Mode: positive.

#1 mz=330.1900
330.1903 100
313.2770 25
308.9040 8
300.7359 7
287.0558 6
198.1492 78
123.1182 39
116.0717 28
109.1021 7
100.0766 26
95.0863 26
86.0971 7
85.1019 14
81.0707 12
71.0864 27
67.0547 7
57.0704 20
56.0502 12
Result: Neutral losses: C5H8O4 to 198.1492. Small ions: 109.1021 C8H13+, 100.0766 C5H10NO+, 95.0863 C7H11+, 86.0971 C5H12N+, 85.1019 C6H13+, 81.0707 C6H9+, 71.0864 C5H11+, 67.0547 C5H7+, 57.0704 C4H9+, 56.0502 C3H6N+. Observed at 2.2 min.

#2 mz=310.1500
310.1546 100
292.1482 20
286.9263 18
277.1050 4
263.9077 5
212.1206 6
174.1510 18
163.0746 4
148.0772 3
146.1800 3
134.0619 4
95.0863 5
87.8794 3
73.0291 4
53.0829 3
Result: Small ions: 95.0863 C7H11+, 73.0291 C3H5O2+. Observed at 2.3 min.

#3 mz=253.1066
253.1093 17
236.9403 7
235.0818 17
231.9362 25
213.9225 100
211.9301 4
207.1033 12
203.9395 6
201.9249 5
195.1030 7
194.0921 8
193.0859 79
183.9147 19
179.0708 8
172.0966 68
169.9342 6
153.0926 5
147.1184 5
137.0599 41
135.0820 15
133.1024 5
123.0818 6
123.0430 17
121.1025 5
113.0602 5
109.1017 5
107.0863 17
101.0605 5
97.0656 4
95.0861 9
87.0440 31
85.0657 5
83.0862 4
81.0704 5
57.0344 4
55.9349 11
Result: Ion formula probably C13H17O5+. Observed at 3.0 min.

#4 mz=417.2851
381.3233 8
375.8561 9
365.8730 8
347.8600 9
259.2647 8
159.0299 6
141.0195 5
139.1499 6
136.0766 6
125.1335 12 C9H17+
123.1179 11
112.1210 6
111.1168 49 C8H15+
109.1020 6 C8H13+
97.1011 100 C7H13+
95.0861 7 C7H11+
85.1016 12 C6H13+
85.0292 7 C4H5O2+
84.0897 6
83.0854 56 C6H11+
81.0704 12 C6H9+
71.0863 34 C5H11+
69.0701 69 C5H9+
67.0548 6 C5H7+
57.0702 38 C4H9+
55.0722 4
55.0548 19 C4H7+
54.9067 4
Result: Ion formula probably C22H41O7+. Confidence 0.58. Observed at 4.0 min.

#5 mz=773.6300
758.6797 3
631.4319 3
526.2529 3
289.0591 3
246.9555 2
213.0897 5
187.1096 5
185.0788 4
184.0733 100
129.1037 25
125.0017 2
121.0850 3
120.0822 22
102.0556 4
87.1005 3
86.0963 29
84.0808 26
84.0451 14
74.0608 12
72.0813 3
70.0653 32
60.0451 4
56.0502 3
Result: Small ions: 86.0963 C5H12N+, 84.0808 C5H10N+, 84.0451 C4H6NO+, 74.0608 C3H8NO+, 70.0653 C4H8N+. Observed at 4.1 min.

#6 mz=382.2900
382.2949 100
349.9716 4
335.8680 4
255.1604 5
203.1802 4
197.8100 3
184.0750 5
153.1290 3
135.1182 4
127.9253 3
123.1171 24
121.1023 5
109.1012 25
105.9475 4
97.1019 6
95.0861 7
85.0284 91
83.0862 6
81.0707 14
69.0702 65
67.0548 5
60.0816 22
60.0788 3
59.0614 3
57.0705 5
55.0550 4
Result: Small ions: 123.1171 C9H15+, 109.1012 C8H13+, 97.1019 C7H13+, 95.0861 C7H11+, 85.0284 C4H5O2+, 83.0862 C6H11+, 81.0707 C6H9+, 69.0702 C5H9+, 67.0548 C5H7+, 60.0816 C3H10N+, 57.0705 C4H9+. Observed at 4.4 min.

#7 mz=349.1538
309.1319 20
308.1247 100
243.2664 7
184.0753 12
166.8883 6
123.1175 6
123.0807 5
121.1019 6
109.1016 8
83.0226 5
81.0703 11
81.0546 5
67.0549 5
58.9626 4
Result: Small ions: 123.1175 C9H15+, 123.0807 C8H11O+, 121.1019 C9H13+, 109.1016 C8H13+, 81.0703 C6H9+, 67.0549 C5H7+. Observed at 4.6 min.

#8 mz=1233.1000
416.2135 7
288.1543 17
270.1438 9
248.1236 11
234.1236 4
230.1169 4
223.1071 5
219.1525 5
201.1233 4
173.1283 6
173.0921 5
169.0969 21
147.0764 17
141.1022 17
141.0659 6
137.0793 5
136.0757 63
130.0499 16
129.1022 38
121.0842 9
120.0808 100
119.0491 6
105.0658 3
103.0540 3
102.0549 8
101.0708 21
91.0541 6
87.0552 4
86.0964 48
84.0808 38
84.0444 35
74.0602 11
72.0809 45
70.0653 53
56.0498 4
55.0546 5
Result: Small ions: 130.0499 C5H8NO3+, 120.0808 C8H10N+, 102.0549 C4H8NO2+, 101.0708 C4H9N2O+, 91.0541 C7H7+, 86.0964 C5H12N+, 84.0808 C5H10N+, 84.0444 C4H6NO+, 74.0602 C3H8NO+, 72.0809 C4H10N+, 70.0653 C4H8N+, 55.0546 C4H7+. Observed at 4.8 min.

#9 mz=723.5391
723.5484 8 C39H77N2NaO6P+ (precursor)
666.4873 11
665.4800 12
664.4809 34
643.9367 6
542.4991 24
541.4926 26
540.4739 65
501.4180 6
365.8305 6
312.7178 7
184.0760 43 C12H10NO+
147.8234 5
146.9815 52 C2H5NaO4P+
133.0590 6
104.1075 13 C5H14NO+
95.0863 6 C7H11+
93.0704 5 C7H9+
91.0545 8 C7H7+
86.0964 100 C5H12N+
81.0704 9 C6H9+
67.0548 6 C5H7+
57.0705 6 C4H9+
Result: Probably SM 34:2;O2, C39H77N2O6P, as [M+Na]+. Confidence 0.87. Observed at 4.8 min.

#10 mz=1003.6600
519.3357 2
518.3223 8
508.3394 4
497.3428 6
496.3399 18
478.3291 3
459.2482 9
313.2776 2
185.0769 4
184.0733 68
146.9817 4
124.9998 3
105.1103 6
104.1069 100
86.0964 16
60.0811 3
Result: Small ions: 104.1069 C5H14NO+, 86.0964 C5H12N+. Observed at 5.1 min.

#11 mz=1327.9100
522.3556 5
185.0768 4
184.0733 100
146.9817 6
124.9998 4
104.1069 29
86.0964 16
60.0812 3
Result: Small ions: 104.1069 C5H14NO+, 86.0964 C5H12N+. Observed at 5.2 min.

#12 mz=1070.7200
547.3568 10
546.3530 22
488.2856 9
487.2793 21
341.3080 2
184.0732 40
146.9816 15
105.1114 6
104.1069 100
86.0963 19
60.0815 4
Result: Ion formula C52H108N2NaO14P2+; adduct and structure open. What was isolated is the M+1 isotope of that ion. Confidence 0.91. Observed at 5.4 min.

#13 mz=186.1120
186.1126 39 C9H16NO3+ (precursor)
163.9670 8
144.9841 5
142.9924 3
141.9847 4
135.9717 4
134.9623 11
123.9658 5
121.9661 15
119.9751 31
118.9673 16
117.9799 6
117.9596 9
116.9732 3
116.9516 12
102.0630 7
101.0596 100 C5H9O2+ (C4H7NO lost)
100.0765 3
88.0482 5
88.0214 9
87.0440 78 C4H7O2+ (C5H9NO lost)
60.0452 4
57.0340 3
Result: Ion formula C9H16NO3+; adduct and structure open. This scan alone may not settle the call. Confidence 0.97. Observed at 5.8 min.

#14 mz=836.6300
652.6027 2
185.0770 10
184.0733 100
146.9817 13
124.9998 5
87.0997 2
86.0964 24 C5H12N+
60.0811 2
Result: Ion formula probably C47H92KNO6P+. Another ion of the same compound would help confirm this. Confidence 0.67. Observed at 6.1 min.

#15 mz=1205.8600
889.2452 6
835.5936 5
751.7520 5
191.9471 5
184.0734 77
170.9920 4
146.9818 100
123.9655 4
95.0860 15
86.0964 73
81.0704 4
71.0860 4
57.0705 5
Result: Small ions: 95.0860 C7H11+, 86.0964 C5H12N+. Observed at 6.2 min.

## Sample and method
Organism or sample type: Homo sapiens
Mass spectrometer: Q Exactive
Preparation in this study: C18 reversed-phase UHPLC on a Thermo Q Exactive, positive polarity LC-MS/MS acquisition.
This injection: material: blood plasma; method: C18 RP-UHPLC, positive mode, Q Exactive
Project: ONR HumanStudy
Keywords: Sleep
Repository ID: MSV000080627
